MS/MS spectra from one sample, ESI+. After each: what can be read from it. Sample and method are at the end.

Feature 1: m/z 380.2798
**DOMINANT (>50%)** 89.060 143.086 [C11H11+] 195.123 363.311 117.070 [C9H9+] 131.086 [C10H11+] 97.065 [C6H9O+] 133.086 145.101 [C11H13+]
**INTERMEDIATE (10-50%)** 209.133 [C16H17+] 81.070 [C6H9+] 129.070 [C10H9+] 93.070 [C7H9+] 119.086 [C9H11+] 157.102 [C12H13+] 141.070 [C11H9+] 91.054 [C7H7+] 85.101 [C6H13+]
Call: Likely formula C22H34O4 ([M+NH4]+, ion C22H38NO4+). Confidence 0.84. RT = 10.5 min

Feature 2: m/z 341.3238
**DOMINANT (>50%)** 97.101 [C7H13+] 83.086 [C6H11+] 111.117 [C8H15+]
**INTERMEDIATE (10-50%)** 85.101 [C6H13+] 125.133 [C9H17+]
**MINOR (<10%)** 81.070 [C6H9+] 95.086 [C7H11+] 139.148 153.164 314.300 314.336 109.101
Call: Likely formula C22H44S ([M+H]+, ion C22H45S+). Confidence 0.84. RT = 12.6 min

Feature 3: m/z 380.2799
**DOMINANT (>50%)** 195.123 89.060 133.086
**MINOR (<10%)** 151.097 [C6H15O4+] 177.112 107.070 [C4H11O3+] 149.096 [C10H13O+] 219.138 107.049 331.227
Call: Best ion formula, uncertain: C22H38NO4+. Confidence 0.67. RT = 10.7 min

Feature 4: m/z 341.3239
**DOMINANT (>50%)** 97.101 [C7H13+] 111.117 [C8H15+] 83.086 [C6H11+]
**INTERMEDIATE (10-50%)** 85.101 [C6H13+] 125.133 [C9H17+]
**MINOR (<10%)** 81.070 [C6H9+] 139.148 [C10H19+] 213.142 95.086 314.312 109.101 288.921 99.117
Call: Likely formula C22H44S ([M+H]+, ion C22H45S+). Confidence 0.84. RT = 12.7 min

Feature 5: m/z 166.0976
**DOMINANT (>50%)** 124.087 [C6H10N3+ (C2H2O lost)]
**INTERMEDIATE (10-50%)** 125.082 166.098 [C8H12N3O+ (precursor)]
**MINOR (<10%)** 149.082 125.071 [C6H9N2O+ (C2H3N lost)] 83.024
Call: Likely formula C8H11N3O ([M+H]+, ion C8H12N3O+). Confidence 0.88. RT = 12.1 min.
Chance of each structure for C8H11N3O [M+H]+: 9% N-(2,5-dimethylpyrimidin-4-yl)acetamide, CC(=O)Nc1nc(C)ncc1C (in silico) | 4% CC(=O)Nc1cnc(C)nc1C (in silico) | 4% CC(=O)Nc1nc(C)cnc1C (in silico) | 83% other

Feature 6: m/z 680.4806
**DOMINANT (>50%)** 495.267 [C30H40O4P+] 607.392 [C38H56O4P+ (C4H11N lost)] 439.204 [C26H32O4P+] 551.329 [C34H48O4P+]
**INTERMEDIATE (10-50%)** 663.454 [C42H64O4P+ (NH3 lost)] 383.141 [C22H24O4P+] 327.078 [C18H16O4P+]
**MINOR (<10%)** 314.330
Call: [M+NH4]+ of C42H63O4P, probably Tris(2,4-di-tert-butylphenyl)phosphate, CC(C)(C)c1ccc(OP(=O)(Oc2ccc(C(C)(C)C)cc2C(C)(C)C)Oc2ccc(C(C)(C)C)cc2C(C)(C)C)c(C(C)(C)C)c1. Likely class: Organic phosphoric acids and derivatives. Confidence 0.84. RT = 12.2 min.
Chance of each structure for C42H63O4P [M+NH4]+: 84% Tris(2,4-di-tert-butylphenyl)phosphate, CC(C)(C)c1ccc(OP(=O)(Oc2ccc(C(C)(C)C)cc2C(C)(C)C)Oc2ccc(C(C)(C)C)cc2C(C)(C)C)c(C(C)(C)C)c1 | 16% other

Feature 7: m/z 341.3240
**DOMINANT (>50%)** 97.101 [C7H13+] 111.117 [C8H15+] 83.086 [C6H11+]
**INTERMEDIATE (10-50%)** 85.101 [C6H13+] 125.133 [C9H17+]
**MINOR (<10%)** 81.070 [C6H9+] 139.148 [C10H19+] 95.086 [C7H11+] 314.383 99.117 314.308 109.101
Call: Likely formula C22H44S ([M+H]+, ion C22H45S+). Confidence 0.84. RT = 12.5 min

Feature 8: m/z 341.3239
**DOMINANT (>50%)** 83.086 [C6H11+] 97.101 [C7H13+] 111.117 [C8H15+]
**INTERMEDIATE (10-50%)** 85.101 [C6H13+] 125.133 [C9H17+]
**MINOR (<10%)** 81.070 [C6H9+] 95.086 [C7H11+] 314.390 314.356 139.148 314.318 99.117 314.271
Call: Likely formula C22H44S ([M+H]+, ion C22H45S+). Confidence 0.84. RT = 12.4 min

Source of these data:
Source given for the study: Ocean Environmental Samples
Acquired on: Q Exactive
Study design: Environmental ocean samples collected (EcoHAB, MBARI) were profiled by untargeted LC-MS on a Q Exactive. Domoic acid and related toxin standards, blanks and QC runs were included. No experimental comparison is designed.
Method: Q Exactive
Study: 220420 EcoHABMBARI0421 EnvMetabOrbi
